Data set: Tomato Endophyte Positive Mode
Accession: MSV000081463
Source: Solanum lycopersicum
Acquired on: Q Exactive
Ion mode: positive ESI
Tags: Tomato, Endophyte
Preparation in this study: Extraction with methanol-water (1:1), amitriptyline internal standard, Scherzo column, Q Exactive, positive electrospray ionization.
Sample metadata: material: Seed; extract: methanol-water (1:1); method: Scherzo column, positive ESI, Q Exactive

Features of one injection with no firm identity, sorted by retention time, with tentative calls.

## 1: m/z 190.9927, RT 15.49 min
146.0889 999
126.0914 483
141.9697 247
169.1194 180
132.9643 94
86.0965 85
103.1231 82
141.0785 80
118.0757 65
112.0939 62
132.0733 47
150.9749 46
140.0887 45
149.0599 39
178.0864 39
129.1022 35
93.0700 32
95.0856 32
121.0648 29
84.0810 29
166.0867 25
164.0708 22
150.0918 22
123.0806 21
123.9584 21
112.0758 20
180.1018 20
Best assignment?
Likely inorganic or metal-containing ion. A better scan would help confirm this. Estimated probability 0.78.

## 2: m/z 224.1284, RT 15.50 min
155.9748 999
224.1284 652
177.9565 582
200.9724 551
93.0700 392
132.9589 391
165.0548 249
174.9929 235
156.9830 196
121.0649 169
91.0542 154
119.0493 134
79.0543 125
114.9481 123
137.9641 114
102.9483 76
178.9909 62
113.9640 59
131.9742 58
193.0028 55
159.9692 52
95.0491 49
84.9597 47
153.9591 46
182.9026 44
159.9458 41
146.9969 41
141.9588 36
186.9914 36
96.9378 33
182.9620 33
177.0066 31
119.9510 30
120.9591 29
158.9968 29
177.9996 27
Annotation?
Composition C12H18NO3+; not identified further. A better scan would help confirm this. Much of the strong signal is not assigned to this ion.

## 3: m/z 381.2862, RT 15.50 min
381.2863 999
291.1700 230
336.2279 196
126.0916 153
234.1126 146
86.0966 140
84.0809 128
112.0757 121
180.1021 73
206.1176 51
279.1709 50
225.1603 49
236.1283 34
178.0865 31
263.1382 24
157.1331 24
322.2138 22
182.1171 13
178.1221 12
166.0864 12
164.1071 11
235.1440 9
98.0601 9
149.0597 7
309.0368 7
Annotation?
Neutral losses: C2H7N to 336.2279. Fragments with one fitting formula: 126.0916 C7H12NO+, 112.0757 C6H10NO+, 86.0966 C5H12N+, 84.0809 C5H10N+. Commonly read as 86.0966 (leucine or isoleucine immonium), 84.0809 (lysine or pipecolate immonium), though other structures fit. Candidate ion formulas, none certain: C20H37N4O3+, score 0.17. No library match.

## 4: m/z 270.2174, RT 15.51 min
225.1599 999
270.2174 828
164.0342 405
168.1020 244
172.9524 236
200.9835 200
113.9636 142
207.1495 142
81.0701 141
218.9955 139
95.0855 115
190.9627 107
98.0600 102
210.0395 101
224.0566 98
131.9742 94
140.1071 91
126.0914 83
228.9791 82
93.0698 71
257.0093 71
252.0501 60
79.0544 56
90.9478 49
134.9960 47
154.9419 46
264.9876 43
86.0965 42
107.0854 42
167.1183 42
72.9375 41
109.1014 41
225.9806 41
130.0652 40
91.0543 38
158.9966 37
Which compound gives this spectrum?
Likely formula C14H27N3O2 ([M+H]+, ion C14H28N3O2+). A better scan would help confirm this. Estimated probability 0.85.
Peaks:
- 79.0544: C6H7+
- 81.0701: C6H9+
- 86.0965: C5H12N+
- 93.0698: C7H9+
- 95.0855: C7H11+
- 98.0600: C5H8NO+
- 107.0854: C8H11+
- 109.1014: C8H13+
- 126.0914: C7H12NO+
- 140.1071: C8H14NO+
- 167.1183: C9H15N2O+
- 168.1020: C9H14NO2+
- 207.1495: C12H19N2O+ (loss of C2H9NO)
- 225.1599: C12H21N2O2+ (loss of C2H7N)
- 270.2174: C14H28N3O2+ (precursor)

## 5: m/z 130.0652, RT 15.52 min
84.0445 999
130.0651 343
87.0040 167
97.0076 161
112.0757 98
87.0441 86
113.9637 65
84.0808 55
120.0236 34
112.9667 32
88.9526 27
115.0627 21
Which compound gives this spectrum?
Ion formula probably C9H8N+. The call may need more than this one scan. Much of the strong signal is not assigned to this ion.

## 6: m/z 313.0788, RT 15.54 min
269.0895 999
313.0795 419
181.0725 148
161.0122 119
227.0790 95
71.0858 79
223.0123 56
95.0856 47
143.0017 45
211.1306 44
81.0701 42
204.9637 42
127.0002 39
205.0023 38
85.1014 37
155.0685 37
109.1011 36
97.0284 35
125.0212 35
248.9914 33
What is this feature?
Tentatively Malonyltryptophan, O=C(O)CC(=O)NC(Cc1c[nH]c2ccccc12)C(=O)O (C14H14N2O5, [M+Na]+). Estimated probability 0.54.
Peaks:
- 81.0701: C6H9+
- 95.0856: C7H11+
- 181.0725: C9H11NO3+•
- 227.0790: C11H12N2NaO2+ (loss of C3H2O3)
- 269.0895: C13H14N2NaO3+ (loss of CO2)
- 313.0795: C14H14N2NaO5+ (precursor)
Candidates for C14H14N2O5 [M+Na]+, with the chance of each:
- Malonyltryptophan, O=C(O)CC(=O)NC(Cc1c[nH]c2ccccc12)C(=O)O (54%)
- something else (46%)

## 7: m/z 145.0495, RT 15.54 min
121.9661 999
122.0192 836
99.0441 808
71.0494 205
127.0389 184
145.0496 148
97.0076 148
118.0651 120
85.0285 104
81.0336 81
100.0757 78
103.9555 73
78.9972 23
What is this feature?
Composition C6H9O4+; not identified further. A better scan would help confirm this. Much of the strong signal is not assigned to this ion.

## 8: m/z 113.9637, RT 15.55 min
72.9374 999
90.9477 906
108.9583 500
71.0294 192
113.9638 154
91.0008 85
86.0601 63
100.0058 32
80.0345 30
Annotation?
Probably not a sample metabolite as such: iron adduct ion, FeC2H4NO+. Estimated probability 0.97.

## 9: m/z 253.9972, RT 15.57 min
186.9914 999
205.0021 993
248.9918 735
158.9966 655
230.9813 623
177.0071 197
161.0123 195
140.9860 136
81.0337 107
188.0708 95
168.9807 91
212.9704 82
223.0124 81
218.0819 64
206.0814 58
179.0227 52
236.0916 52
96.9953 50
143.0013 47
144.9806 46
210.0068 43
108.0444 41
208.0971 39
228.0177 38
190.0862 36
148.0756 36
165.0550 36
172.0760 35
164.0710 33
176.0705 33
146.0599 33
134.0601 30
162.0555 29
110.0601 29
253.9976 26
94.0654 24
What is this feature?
Likely metal adduct ion. Estimated probability 0.85.

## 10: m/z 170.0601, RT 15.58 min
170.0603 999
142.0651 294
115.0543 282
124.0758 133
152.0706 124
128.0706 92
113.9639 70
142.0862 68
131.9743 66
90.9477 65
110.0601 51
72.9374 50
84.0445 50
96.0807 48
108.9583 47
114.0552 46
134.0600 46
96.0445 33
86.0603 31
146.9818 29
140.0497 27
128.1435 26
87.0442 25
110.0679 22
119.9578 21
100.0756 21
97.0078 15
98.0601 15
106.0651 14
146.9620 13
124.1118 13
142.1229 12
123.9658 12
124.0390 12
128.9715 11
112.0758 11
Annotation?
Composition C11H8NO+; not identified further.

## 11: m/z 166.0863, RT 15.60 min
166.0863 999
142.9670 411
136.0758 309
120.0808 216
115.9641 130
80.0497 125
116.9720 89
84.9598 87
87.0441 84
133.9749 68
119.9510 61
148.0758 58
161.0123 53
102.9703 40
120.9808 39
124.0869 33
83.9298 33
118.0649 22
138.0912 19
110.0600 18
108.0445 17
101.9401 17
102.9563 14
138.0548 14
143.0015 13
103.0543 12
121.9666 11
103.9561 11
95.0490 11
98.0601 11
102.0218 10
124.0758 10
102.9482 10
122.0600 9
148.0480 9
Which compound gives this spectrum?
Composition C9H12NO2+; not identified further.

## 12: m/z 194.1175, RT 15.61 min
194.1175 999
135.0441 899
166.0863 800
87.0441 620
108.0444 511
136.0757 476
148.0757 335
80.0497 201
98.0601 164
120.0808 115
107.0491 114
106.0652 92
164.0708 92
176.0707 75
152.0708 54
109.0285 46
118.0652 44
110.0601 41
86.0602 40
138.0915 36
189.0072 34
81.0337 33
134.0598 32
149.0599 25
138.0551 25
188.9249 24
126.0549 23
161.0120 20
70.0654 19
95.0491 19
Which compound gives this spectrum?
Likely formula C11H15NO2 ([M+H]+, ion C11H16NO2+). Estimated probability 0.85.
Peaks:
- 80.0497: C5H6N+
- 86.0602: C4H8NO+
- 87.0441: C4H7O2+
- 98.0601: C5H8NO+ (loss of C6H8O)
- 106.0652: C7H8N+ (loss of C4H8O2)
- 107.0491: C7H7O+ (loss of C4H9NO)
- 108.0444: C6H6NO+ (loss of C5H10O)
- 109.0285: C6H5O2+ (loss of C5H11N)
- 110.0601: C6H8NO+ (loss of C5H8O)
- 118.0652: C8H8N+ (loss of C3H8O2)
- 120.0808: C8H10N+ (loss of C3H6O2)
- 135.0441: C8H7O2+ (loss of C3H9N)
- 136.0757: C8H10NO+ (loss of C3H6O)
- 148.0757: C9H10NO+ (loss of C2H6O)
- 152.0708: C8H10NO2+ (loss of C3H6)
- 164.0708: C9H10NO2+ (loss of C2H6)
- 166.0863: C9H12NO2+ (loss of C2H4)
- 194.1175: C11H16NO2+ (precursor)
Candidates, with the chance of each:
- isoproterenol, CC(C)NCC(O)c1ccc(O)c(O)c1 as [M+H-H2O]+ (5%)
- 2-phenyl-2-(propylamino)acetic acid, CCCNC(C(=O)O)c1ccccc1 as [M+H]+ (5%)
- 2-phenyl-2-(propan-2-ylamino)acetic acid, CC(C)NC(C(=O)O)c1ccccc1 as [M+H]+ (3%)
- something else (87%)

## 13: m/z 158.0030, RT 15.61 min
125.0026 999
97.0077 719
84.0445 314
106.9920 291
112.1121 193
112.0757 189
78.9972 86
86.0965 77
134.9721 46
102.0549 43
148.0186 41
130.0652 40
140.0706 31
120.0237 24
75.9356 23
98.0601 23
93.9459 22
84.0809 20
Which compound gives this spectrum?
No confident formula. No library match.

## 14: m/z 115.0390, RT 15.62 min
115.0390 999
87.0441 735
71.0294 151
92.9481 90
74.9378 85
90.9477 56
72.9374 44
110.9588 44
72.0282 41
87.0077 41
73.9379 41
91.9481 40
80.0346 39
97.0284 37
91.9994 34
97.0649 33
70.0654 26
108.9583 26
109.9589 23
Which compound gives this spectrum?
Likely formula C5H6O3 ([M+H]+, ion C5H7O3+). Estimated probability 0.81.
Peaks:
- 87.0077: C3H3O3+ (loss of C2H4)
- 87.0441: C4H7O2+ (loss of CO)
- 97.0284: C5H5O2+ (loss of H2O)
- 115.0390: C5H7O3+ (precursor)
Candidates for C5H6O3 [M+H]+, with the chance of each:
- 4-hydroxy-2,3-dihydropyran-6-one, O=C1C=C(O)CCO1 (11%)
- 2,3-dihydro-1,4-dioxepin-5-one, O=C1C=COCCO1 (6%)
- CC1=C(O)C(=O)CO1 (5%)
- something else (78%)

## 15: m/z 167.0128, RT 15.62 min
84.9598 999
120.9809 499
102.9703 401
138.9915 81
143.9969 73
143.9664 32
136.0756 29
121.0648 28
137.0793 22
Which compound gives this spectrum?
Likely inorganic or metal-containing ion. Estimated probability 0.80.

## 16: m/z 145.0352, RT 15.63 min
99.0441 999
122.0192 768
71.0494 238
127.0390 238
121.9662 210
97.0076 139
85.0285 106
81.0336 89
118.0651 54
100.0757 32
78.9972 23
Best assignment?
Fragments with one fitting formula: 99.0441 C5H7O2+, 85.0285 C4H5O2+. No confident formula. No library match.
